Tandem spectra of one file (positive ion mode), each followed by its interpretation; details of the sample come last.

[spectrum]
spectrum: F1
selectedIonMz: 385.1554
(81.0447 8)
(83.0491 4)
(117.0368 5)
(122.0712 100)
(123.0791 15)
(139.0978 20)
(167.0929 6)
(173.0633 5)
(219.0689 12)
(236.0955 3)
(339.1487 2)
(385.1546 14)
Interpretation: Low-mass fragments fit 167.0929 C7H11N4O+, 139.0978 C6H11N4+, 122.0712 C6H8N3+, 81.0447 C4H5N2+. Formula candidates: C16H25N4O5S+, score 0.19. Elutes at 1.6 min.

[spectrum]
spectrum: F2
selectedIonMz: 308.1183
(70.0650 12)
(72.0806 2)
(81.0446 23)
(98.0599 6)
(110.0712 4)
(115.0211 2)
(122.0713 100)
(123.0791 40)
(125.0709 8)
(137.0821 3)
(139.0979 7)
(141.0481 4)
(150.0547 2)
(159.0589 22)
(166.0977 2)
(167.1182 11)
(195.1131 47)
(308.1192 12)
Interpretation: Best ion formula, uncertain: C13H18N5O2S+. This scan alone may not settle the call. Confidence 0.88. Elutes at 1.8 min.
Fragment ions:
- 70.0650 C4H8N+
- 81.0446 C4H5N2+
- 98.0599 C5H8NO+
- 122.0713 C6H8N3+
- 123.0791 C6H9N3+•
- 125.0709 C6H9N2O+
- 139.0979 C6H11N4+
- 159.0589 C6H11N2OS+
- 167.1182 C9H15N2O+
- 195.1131 C10H15N2O2+
- 308.1192 precursor

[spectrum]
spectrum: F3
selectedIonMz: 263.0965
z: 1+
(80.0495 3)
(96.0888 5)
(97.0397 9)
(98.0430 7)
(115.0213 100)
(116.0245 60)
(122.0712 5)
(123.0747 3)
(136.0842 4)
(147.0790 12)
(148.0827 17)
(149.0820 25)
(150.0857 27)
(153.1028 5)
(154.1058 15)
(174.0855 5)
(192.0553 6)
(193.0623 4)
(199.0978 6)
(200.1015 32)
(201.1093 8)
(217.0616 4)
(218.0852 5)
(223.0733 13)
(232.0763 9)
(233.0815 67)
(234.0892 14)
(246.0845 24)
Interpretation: Tentatively Thiochrome, CC1=C(CCO)SC2=Nc3nc(C)ncc3CN21 (C12H14N4OS, [M+H]+). Some main peaks are unassigned, so the spectrum may be mixed. Elutes at 1.5 min.

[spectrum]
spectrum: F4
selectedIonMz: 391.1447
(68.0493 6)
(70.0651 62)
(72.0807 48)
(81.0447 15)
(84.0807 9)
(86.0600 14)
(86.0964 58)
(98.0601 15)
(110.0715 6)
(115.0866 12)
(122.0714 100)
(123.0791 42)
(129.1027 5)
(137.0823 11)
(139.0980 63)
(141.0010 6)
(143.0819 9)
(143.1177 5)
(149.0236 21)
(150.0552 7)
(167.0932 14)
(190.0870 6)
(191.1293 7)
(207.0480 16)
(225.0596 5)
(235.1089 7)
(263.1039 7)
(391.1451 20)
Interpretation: Low-mass fragments fit 143.0819 C6H11N2O2+, 139.0980 C6H11N4+, 137.0823 C6H9N4+, 122.0714 C6H8N3+, 115.0866 C5H11N2O+, 110.0715 C5H8N3+, 98.0601 C5H8NO+, 86.0964 C5H12N+, 86.0600 C4H8NO+, 84.0807 C5H10N+, 81.0447 C4H5N2+, 72.0807 C4H10N+, 70.0651 C4H8N+, 68.0493 C4H6N+. Commonly read as 86.0964 (leucine or isoleucine immonium), 70.0651 (proline immonium), though other structures fit. Formula candidates: C18H23N4O4S+, score 0.27. Elutes at 1.8 min.

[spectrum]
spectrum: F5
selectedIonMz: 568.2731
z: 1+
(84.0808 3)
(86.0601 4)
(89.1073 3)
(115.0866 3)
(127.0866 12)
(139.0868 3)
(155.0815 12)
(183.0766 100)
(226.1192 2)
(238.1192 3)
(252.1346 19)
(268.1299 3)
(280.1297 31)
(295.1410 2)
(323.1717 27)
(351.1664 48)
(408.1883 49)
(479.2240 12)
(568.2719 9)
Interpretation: Likely formula C24H37N7O9 ([M+H]+, ion C24H38N7O9+). Confidence 0.71. Elutes at 1.7 min.
Fragment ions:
- 127.0866 C6H11N2O+
- 155.0815 C7H11N2O2+
- 183.0766 C8H11N2O3+
- 252.1346 C12H18N3O3+
- 408.1883 C18H26N5O6+
- 479.2240 C21H31N6O7+ (loss of C3H7NO2)
- 568.2719 precursor

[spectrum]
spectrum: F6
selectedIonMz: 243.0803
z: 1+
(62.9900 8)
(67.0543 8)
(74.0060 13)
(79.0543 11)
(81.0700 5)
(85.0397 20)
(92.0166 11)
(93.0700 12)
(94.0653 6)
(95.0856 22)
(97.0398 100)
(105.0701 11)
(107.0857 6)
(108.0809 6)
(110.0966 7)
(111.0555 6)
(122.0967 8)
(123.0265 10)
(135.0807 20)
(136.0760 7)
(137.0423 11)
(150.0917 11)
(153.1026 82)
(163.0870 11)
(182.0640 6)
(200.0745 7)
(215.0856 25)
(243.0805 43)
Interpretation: Precursor loses CO to 215.0856. Formula candidates: C10H15N2O3S+, score 0.82. The first would be C10H14N2O3S as [M+H]+. Assuming C10H15N2O3S+: fragments: 215.0856 C9H15N2O2S+, 200.0745 C9H14NO2S+, 182.0640 C9H12NOS+, 163.0870 C9H11N2O+, 153.1026 C8H13N2O+, 150.0917 C9H12NO+, 137.0423 C8H9S+, 136.0760 C8H10NO+, 135.0807 C9H11O+, 123.0265 C7H7S+, 122.0967 C8H12N+, 111.0555 C5H7N2O+, 110.0966 C7H12N+, 108.0809 C7H10N+, 107.0857 C8H11+, 105.0701 C8H9+, 97.0398 C4H5N2O+, 95.0856 C7H11+, 94.0653 C6H8N+, 93.0700 C7H9+, 92.0166 C2H6NOS+, 85.0397 C3H5N2O+, 81.0700 C6H9+, 79.0543 C6H7+, 74.0060 C2H4NS+, 67.0543 C5H7+, 62.9900 CH3OS+. Elutes at 1.5 min.

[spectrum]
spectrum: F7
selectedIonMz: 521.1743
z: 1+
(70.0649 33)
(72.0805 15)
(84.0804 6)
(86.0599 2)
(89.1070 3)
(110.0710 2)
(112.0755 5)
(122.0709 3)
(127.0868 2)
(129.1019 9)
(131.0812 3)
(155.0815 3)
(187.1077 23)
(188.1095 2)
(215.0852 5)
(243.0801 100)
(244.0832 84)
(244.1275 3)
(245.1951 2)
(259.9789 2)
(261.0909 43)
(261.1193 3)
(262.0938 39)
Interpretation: Best ion formula, uncertain: C20H33N4O8S2+. Another ion of the same compound would help confirm this. Confidence 0.74. Elutes at 1.5 min.
Fragment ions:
- 70.0649 C4H8N+
- 72.0805 C4H10N+
- 84.0804 C5H10N+
- 112.0755 C6H10NO+
- 129.1019 C6H13N2O+
- 187.1077 C8H15N2O3+
- 244.0832 C11H18NOS2+
- 262.0938 C11H20NO2S2+

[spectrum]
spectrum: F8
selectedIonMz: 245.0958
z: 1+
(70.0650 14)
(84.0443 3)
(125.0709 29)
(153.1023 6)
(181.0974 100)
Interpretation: [M+H]+ of C10H16N2O3S; a weak lead is Cyclo(L-Pro-OMet), C[S+]([O-])CCC1NC(=O)C2CCCN2C1=O or something close to it. Likely class: Carboxylic acids and derivatives. Confidence 0.61. Elutes at 1.7 min.
Ranked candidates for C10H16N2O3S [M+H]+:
- Cyclo(L-Pro-OMet), C[S+]([O-])CCC1NC(=O)C2CCCN2C1=O 0.61
- none of these 0.39
Fragment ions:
- 70.0650 C4H8N+
- 125.0709 C6H9N2O+
- 153.1023 C8H13N2O+ (loss of C2H4O2S)
- 181.0974 C9H13N2O2+ (loss of CH4OS)

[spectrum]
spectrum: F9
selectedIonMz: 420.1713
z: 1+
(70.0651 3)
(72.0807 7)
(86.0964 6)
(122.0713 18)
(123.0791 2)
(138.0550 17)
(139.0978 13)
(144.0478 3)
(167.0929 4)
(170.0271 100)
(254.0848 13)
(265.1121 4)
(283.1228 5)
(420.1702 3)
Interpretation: Best ion formula, uncertain: C19H26N5O4S+. Confidence 0.67. Elutes at 1.8 min.
Ranked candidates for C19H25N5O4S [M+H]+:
- CC(=C(CCO)SCCNC(=O)c1ccco1)N(C=O)Cc1cnc(C)nc1N (in silico) 0.13
- none of these 0.87
Fragment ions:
- 72.0807 C4H10N+
- 86.0964 C5H12N+
- 122.0713 C6H8N3+
- 138.0550 C7H8NO2+
- 139.0978 C6H11N4+
- 170.0271 C7H8NO2S+
- 254.0848 C12H16NO3S+
- 283.1228 C12H19N4O2S+
- 420.1702 precursor

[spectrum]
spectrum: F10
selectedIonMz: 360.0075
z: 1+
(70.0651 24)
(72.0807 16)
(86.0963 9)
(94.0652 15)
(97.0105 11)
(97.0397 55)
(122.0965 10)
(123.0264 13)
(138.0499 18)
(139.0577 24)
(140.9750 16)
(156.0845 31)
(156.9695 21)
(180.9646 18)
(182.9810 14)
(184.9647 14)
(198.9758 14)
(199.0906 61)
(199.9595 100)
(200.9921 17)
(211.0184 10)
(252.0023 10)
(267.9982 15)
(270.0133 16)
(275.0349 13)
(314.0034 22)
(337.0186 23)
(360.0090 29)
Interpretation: Low-mass fragments fit 122.0965 C8H12N+, 97.0397 C4H5N2O+, 94.0652 C6H8N+, 86.0963 C5H12N+, 72.0807 C4H10N+, 70.0651 C4H8N+. Commonly read as 70.0651 (proline immonium), though other structures fit. Elutes at 1.5 min.

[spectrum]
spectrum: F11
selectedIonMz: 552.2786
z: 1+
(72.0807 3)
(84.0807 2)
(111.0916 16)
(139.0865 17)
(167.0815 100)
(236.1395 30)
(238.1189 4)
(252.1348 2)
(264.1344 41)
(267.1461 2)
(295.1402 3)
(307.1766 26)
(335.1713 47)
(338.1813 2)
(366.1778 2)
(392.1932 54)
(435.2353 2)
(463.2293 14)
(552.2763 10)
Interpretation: Low-mass fragments fit 167.0815 C8H11N2O2+, 139.0865 C7H11N2O+, 111.0916 C6H11N2+. Elutes at 1.8 min.

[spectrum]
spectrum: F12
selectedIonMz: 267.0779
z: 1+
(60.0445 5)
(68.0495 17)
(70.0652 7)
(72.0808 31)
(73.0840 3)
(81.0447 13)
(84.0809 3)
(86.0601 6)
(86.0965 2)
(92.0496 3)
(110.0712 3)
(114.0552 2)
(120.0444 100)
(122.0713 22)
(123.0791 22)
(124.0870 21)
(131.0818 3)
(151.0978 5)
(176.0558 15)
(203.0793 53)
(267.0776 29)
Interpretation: [M+Na]+ of C10H16N2O3S; a weak lead is Cyclo(L-Pro-OMet), C[S+]([O-])CCC1NC(=O)C2CCCN2C1=O or something close to it. Likely class: Carboxylic acids and derivatives. Another ion of the same compound would help confirm this. Confidence 0.51. Elutes at 1.7 min.
Fragment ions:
- 60.0445 C2H6NO+
- 68.0495 C4H6N+
- 70.0652 C4H8N+
- 72.0808 C4H10N+
- 81.0447 C4H5N2+
- 86.0601 C4H8NO+
- 120.0444 C7H6NO+
- 176.0558 C7H9N2NaO2+•
- 203.0793 C9H12N2NaO2+ (loss of CH4OS)
- 267.0776 precursor

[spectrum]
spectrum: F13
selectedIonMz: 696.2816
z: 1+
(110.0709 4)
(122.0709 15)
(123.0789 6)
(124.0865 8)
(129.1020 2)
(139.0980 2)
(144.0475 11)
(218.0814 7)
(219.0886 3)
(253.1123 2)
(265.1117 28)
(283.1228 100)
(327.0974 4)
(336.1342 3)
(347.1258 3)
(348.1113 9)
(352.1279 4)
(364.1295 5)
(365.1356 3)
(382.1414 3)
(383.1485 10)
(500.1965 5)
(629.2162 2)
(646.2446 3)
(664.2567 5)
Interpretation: Low-mass fragments fit 124.0865 C6H10N3+, 122.0709 C6H8N3+. Elutes at 1.6 min.

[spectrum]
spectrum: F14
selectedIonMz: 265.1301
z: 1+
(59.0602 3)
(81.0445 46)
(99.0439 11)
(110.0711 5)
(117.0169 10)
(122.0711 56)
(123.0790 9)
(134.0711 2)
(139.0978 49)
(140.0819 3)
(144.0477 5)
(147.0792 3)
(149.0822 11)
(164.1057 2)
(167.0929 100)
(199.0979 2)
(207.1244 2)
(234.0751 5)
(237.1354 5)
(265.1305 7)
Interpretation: Likely formula C12H16N4O3 ([M+H]+, ion C12H17N4O3+). Confidence 0.72. Elutes at 1.5 min.
Fragment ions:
- 81.0445 C4H5N2+
- 99.0439 C5H7O2+
- 110.0711 C5H8N3+
- 122.0711 C6H8N3+
- 139.0978 C6H11N4+
- 149.0822 C7H9N4+
- 167.0929 C7H11N4O+ (loss of C5H6O2)
- 237.1354 C11H17N4O2+ (loss of CO)
- 265.1305 precursor

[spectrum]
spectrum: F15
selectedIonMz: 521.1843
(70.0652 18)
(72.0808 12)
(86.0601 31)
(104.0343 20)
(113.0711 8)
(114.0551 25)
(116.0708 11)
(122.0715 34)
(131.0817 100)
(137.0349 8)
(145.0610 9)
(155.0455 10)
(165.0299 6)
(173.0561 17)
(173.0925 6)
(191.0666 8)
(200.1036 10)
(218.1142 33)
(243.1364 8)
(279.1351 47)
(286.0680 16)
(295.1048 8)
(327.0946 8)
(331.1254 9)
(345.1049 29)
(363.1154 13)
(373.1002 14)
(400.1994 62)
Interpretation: Low-mass fragments fit 173.0925 C7H13N2O3+, 173.0561 C6H9N2O4+, 155.0455 C6H7N2O3+, 145.0610 C5H9N2O3+, 131.0817 C5H11N2O2+, 122.0715 C6H8N3+, 116.0708 C5H10NO2+, 114.0551 C5H8NO2+, 113.0711 C5H9N2O+, 104.0343 C3H6NO3+, 86.0601 C4H8NO+, 72.0808 C4H10N+, 70.0652 C4H8N+. Commonly read as 70.0652 (proline immonium), though other structures fit. Elutes at 1.7 min.

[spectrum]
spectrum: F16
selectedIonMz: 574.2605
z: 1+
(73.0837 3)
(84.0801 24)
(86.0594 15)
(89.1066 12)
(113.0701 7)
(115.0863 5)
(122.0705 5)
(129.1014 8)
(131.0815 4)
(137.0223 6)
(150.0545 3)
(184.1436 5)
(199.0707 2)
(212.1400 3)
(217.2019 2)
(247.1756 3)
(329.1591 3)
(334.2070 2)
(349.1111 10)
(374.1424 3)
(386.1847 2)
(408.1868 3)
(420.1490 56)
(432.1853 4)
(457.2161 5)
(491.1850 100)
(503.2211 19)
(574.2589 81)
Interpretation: Low-mass fragments fit 86.0594 C4H8NO+, 84.0801 C5H10N+. Commonly read as 84.0801 (lysine or pipecolate immonium), though other structures fit. Elutes at 1.8 min.

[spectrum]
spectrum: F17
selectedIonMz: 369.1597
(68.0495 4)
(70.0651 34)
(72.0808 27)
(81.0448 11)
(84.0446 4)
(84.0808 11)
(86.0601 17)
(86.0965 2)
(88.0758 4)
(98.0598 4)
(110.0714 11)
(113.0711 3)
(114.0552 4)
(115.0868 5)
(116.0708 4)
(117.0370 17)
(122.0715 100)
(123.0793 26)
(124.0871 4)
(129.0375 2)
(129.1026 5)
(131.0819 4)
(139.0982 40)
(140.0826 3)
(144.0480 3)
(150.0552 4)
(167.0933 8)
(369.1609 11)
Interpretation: Low-mass fragments fit 129.1026 C6H13N2O+, 122.0715 C6H8N3+, 115.0868 C5H11N2O+, 110.0714 C5H8N3+, 86.0601 C4H8NO+, 84.0808 C5H10N+, 81.0448 C4H5N2+, 72.0808 C4H10N+, 70.0651 C4H8N+. Commonly read as 70.0651 (proline immonium), though other structures fit. Formula candidates: C16H25N4O4S+, score 0.26. Elutes at 1.7 min.

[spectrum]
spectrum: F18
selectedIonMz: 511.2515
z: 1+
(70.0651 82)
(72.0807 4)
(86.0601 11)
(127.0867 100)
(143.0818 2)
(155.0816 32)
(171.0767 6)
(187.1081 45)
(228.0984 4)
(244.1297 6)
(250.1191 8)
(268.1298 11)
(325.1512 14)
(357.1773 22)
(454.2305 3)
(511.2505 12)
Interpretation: [M+H]+ of C22H34N6O8; a weak lead is CC(NC(=O)C1CCCN1C(=O)CNC(=O)C1CC(O)CN1C(=O)C1CCCN1C(=O)CN)C(=O)O or something close to it. Confidence 0.65. Elutes at 1.6 min.
Ranked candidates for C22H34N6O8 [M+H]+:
- CC(NC(=O)C1CCCN1C(=O)CNC(=O)C1CC(O)CN1C(=O)C1CCCN1C(=O)CN)C(=O)O 0.65
- none of these 0.35
Fragment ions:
- 70.0651 C4H8N+
- 86.0601 C4H8NO+
- 127.0867 C6H11N2O+
- 155.0816 C7H11N2O2+
- 171.0767 C7H11N2O3+
- 187.1081 C8H15N2O3+
- 228.0984 C9H14N3O4+
- 244.1297 C10H18N3O4+
- 250.1191 C12H16N3O3+
- 268.1298 C12H18N3O4+
- 325.1512 C14H21N4O5+
- 357.1773 C15H25N4O6+
- 511.2505 precursor

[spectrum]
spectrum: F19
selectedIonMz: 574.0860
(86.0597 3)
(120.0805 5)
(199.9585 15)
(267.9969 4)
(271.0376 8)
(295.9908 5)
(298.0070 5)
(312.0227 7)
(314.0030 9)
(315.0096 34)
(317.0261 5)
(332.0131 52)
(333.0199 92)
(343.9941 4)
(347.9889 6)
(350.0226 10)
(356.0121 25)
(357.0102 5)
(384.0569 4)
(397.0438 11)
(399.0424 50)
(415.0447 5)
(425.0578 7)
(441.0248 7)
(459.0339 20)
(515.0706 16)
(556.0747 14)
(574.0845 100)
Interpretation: Precursor loses H2O to 556.0747. Low-mass fragments fit 120.0805 C8H10N+. Elutes at 1.5 min.

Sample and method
Organism or sample type: Burkholderia
MS platform: Orbitrap ID-X
Study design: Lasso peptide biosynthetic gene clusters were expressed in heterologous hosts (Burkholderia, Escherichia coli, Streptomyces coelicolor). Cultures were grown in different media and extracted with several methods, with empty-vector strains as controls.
Run details: extract: XAD resin; method: Orbitrap ID-X LC-MS/MS
Dataset: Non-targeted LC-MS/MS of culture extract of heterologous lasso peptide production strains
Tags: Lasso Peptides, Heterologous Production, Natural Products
